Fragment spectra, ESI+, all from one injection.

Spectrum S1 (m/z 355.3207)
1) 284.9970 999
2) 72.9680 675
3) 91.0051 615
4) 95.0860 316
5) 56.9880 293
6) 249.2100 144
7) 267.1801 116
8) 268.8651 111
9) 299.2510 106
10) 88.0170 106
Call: Tentative composition C22H43O3+. Much of the strong signal is not assigned to this ion. RT = 19.8 min

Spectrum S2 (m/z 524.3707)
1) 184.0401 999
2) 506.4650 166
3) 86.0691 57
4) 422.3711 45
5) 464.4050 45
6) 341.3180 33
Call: The ion is C26H55NO7P+. This scan alone may not settle the call. RT = 19.8 min

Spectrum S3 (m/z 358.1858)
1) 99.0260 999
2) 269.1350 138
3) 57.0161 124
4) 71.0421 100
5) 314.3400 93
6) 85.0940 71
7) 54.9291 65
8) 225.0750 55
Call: Tentative composition C17H28NO7+. This scan alone may not settle the call. Much of the strong signal is not assigned to this ion. RT = 19.8 min

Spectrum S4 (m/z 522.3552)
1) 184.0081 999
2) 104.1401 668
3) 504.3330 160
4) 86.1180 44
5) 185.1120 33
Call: Tentative composition C26H53NO7P+. This scan alone may not settle the call. RT = 19.8 min

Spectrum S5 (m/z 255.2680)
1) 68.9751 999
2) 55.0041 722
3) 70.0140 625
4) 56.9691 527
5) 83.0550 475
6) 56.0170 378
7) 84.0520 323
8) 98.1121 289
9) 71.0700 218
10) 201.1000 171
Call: Tentative composition C17H35O+. This scan alone may not settle the call. Much of the strong signal is not assigned to this ion. RT = 19.8 min

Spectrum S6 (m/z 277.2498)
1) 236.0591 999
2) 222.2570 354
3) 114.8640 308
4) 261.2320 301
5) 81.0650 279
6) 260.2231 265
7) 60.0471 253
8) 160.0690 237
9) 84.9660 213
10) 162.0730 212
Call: Tentative composition C17H34NaO+. Another ion of the same compound would help confirm this. Much of the strong signal is not assigned to this ion. RT = 19.8 min

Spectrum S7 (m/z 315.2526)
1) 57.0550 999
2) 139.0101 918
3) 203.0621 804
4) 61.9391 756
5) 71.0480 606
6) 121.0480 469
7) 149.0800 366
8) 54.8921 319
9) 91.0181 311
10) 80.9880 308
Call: Tentative composition C18H35O4+. RT = 19.8 min

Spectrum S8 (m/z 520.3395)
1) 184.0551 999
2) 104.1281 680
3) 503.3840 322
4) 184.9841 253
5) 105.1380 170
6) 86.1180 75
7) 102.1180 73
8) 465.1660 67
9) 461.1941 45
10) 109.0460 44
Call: Tentative composition C26H51NO7P+. This scan alone may not settle the call. Much of the strong signal is not assigned to this ion. RT = 19.8 min

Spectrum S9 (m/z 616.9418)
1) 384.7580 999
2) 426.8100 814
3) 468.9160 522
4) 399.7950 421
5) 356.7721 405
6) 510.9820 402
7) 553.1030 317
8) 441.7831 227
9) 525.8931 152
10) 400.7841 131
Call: Reads as inorganic or metal-containing ion. (p = 0.65). RT = 19.8 min

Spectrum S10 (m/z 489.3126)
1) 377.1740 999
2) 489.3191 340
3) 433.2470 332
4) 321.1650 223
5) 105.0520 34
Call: The ion is C29H46O4P+. This scan alone may not settle the call. Much of the strong signal is not assigned to this ion. RT = 19.8 min

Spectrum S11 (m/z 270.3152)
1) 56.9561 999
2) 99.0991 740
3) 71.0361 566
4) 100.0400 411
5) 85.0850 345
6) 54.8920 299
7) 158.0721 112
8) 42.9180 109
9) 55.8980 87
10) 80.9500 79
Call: Tentative composition C18H40N+. Much of the strong signal is not assigned to this ion. RT = 19.8 min

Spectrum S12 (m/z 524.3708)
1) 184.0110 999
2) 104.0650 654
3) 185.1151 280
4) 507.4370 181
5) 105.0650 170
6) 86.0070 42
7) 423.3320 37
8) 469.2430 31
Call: The ion is C26H55NO7P+. This scan alone may not settle the call. Much of the strong signal is not assigned to this ion. RT = 19.8 min

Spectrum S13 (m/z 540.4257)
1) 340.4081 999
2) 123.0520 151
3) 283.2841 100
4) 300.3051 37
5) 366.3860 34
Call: The ion is C31H58NO6+. This scan alone may not settle the call. RT = 19.8 min

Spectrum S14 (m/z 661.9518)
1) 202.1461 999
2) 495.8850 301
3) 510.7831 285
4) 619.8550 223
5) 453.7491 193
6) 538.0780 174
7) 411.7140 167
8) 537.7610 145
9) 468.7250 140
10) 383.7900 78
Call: Reads as inorganic or metal-containing ion. (p = 0.65). RT = 19.8 min

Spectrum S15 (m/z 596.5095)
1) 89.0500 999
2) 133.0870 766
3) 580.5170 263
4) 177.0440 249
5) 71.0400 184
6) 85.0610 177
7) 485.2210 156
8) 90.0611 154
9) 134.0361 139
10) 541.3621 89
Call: The ion is C32H70NO8+. This scan alone may not settle the call. Much of the strong signal is not assigned to this ion. RT = 19.8 min

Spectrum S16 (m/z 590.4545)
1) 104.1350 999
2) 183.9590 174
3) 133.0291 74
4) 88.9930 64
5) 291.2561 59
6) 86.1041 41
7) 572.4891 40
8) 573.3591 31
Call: Tentative composition C32H65NO6P+. This scan alone may not settle the call. Much of the strong signal is not assigned to this ion. RT = 19.8 min

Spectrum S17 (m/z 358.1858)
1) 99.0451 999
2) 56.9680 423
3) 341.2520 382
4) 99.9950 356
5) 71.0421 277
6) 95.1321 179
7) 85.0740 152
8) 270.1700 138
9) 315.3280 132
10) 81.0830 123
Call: Tentative composition C17H28NO7+. This scan alone may not settle the call. Much of the strong signal is not assigned to this ion. RT = 19.9 min

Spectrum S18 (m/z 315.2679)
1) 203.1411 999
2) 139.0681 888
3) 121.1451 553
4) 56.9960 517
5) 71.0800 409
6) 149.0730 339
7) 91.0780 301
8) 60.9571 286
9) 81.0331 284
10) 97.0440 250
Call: No confident formula. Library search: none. RT = 19.9 min

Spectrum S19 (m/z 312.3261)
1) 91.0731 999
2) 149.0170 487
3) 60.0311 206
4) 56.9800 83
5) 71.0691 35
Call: The ion is C20H42NO+. This scan alone may not settle the call. Much of the strong signal is not assigned to this ion. RT = 19.9 min

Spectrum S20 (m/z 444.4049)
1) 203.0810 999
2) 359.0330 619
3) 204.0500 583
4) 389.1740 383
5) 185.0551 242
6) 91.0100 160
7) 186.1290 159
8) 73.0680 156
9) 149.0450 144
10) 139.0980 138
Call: The ion is C26H54NO4+. This scan alone may not settle the call. Much of the strong signal is not assigned to this ion. RT = 19.9 min

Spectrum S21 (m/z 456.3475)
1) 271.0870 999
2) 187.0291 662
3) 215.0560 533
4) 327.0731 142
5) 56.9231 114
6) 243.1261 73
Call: Tentative composition C29H46NO3+. This scan alone may not settle the call. Much of the strong signal is not assigned to this ion. RT = 19.9 min

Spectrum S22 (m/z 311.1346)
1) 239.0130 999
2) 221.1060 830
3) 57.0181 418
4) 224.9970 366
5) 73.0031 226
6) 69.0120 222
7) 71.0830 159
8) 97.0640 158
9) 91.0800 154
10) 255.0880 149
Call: Reads as siloxane background ion. This scan alone may not settle the call. (p = 0.93). RT = 19.9 min

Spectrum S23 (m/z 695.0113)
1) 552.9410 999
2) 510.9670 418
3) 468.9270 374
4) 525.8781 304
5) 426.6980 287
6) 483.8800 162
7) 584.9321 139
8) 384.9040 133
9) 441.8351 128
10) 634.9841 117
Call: Reads as inorganic or metal-containing ion. (p = 0.65). RT = 19.9 min

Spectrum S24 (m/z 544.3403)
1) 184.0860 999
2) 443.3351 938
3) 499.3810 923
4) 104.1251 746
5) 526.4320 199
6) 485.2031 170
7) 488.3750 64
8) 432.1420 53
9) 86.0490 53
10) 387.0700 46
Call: Tentative composition C28H51NO7P+. RT = 19.9 min

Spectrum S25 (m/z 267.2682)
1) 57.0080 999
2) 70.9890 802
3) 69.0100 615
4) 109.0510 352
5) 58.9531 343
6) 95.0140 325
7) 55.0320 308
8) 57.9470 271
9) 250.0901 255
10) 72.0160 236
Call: The ion is C18H35O+. This scan alone may not settle the call. Much of the strong signal is not assigned to this ion. RT = 19.9 min

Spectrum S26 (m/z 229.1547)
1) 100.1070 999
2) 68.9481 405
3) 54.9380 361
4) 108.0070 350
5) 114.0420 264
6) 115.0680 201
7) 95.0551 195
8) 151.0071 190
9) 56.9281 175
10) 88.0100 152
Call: Tentative composition C11H21N2O3+. This scan alone may not settle the call. RT = 19.9 min

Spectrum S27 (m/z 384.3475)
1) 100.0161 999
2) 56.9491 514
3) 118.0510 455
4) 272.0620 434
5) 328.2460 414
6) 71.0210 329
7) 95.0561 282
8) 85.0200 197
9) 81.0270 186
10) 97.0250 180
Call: Tentative composition C23H46NO3+. RT = 19.9 min

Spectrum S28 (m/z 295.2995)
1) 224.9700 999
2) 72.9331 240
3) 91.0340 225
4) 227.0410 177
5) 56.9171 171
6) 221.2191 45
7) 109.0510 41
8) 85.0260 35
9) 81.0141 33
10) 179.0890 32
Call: Tentative composition C20H39O+. Another ion of the same compound would help confirm this. Much of the strong signal is not assigned to this ion. RT = 19.9 min

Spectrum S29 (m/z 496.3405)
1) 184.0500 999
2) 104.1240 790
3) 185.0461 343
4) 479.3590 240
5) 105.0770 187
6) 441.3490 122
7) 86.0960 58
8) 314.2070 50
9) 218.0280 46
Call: The ion is C24H51NO7P+. This scan alone may not settle the call. RT = 19.9 min

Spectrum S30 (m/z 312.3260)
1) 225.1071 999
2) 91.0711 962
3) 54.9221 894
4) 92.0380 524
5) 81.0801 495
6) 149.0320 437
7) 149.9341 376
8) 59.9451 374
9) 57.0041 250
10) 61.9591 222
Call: The ion is C20H42NO+. This scan alone may not settle the call. Much of the strong signal is not assigned to this ion. RT = 19.9 min

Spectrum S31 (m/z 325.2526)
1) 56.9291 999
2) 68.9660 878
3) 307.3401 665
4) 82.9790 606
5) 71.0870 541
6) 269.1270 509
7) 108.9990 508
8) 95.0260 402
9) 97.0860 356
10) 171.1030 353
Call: No confident formula. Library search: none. RT = 19.9 min

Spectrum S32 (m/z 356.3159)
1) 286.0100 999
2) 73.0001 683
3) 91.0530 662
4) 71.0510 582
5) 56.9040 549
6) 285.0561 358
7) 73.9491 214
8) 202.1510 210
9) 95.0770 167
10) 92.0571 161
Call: Tentative composition C21H42NO3+. Much of the strong signal is not assigned to this ion. RT = 19.9 min

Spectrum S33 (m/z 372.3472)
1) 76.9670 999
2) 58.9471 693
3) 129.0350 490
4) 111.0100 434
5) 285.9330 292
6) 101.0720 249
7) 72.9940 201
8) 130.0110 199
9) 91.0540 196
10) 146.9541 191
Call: Tentative composition C22H46NO3+. Much of the strong signal is not assigned to this ion. RT = 19.9 min

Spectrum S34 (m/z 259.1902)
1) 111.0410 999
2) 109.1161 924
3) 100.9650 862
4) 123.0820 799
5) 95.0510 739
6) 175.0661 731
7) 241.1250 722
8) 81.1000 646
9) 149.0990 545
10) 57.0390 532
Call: No confident formula. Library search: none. RT = 19.9 min

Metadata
Species: Homo sapiens
Instrument: Orbitrap Eclipse
Sample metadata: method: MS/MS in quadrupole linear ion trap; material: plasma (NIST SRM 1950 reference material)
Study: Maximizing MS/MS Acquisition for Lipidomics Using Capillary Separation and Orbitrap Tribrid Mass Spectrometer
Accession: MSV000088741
